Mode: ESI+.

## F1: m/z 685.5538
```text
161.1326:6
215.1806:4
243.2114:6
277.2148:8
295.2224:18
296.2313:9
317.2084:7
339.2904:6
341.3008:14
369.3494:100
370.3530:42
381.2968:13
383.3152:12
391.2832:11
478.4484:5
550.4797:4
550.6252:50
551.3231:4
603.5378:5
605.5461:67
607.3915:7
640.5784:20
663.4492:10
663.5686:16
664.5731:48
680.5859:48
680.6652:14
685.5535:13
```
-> Ion formula probably C45H74NaO3+. Another ion of the same compound would help confirm this. Some main peaks are unassigned, so the spectrum may be mixed. Elutes at 511 s.

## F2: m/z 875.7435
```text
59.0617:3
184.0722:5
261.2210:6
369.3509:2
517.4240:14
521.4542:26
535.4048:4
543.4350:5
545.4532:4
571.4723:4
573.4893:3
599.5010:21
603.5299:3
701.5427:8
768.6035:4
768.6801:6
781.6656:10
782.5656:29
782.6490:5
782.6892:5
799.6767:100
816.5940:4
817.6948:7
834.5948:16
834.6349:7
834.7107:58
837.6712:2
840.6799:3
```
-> Ion formula probably C53H99N2O7+. Another ion of the same compound would help confirm this. Elutes at 521 s.
Annotated peaks: 834.7107 = C51H96NO7+ (C2H3N lost) | 799.6767 = C51H91O6+ (C2H8N2O lost) | 782.6892 = C47H92NO7+ (C6H7N lost) | 768.6801 = C50H90NO4+ | 571.4723 = C37H63O4+ | 543.4350 = C30H59N2O6+ | 261.2210 = C18H29O+

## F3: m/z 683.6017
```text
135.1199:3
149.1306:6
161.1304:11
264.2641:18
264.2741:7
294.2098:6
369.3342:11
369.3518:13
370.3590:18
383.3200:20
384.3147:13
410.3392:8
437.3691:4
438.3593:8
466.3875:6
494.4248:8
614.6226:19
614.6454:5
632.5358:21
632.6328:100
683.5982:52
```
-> Ion formula probably C41H80NO6+. What was isolated is the M+1 isotope of that ion. Elutes at 532 s.

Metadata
Sample origin: Homo sapiens
Study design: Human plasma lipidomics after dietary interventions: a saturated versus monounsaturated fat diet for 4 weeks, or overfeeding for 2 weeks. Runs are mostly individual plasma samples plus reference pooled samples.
Sample metadata: material: plasma
Study: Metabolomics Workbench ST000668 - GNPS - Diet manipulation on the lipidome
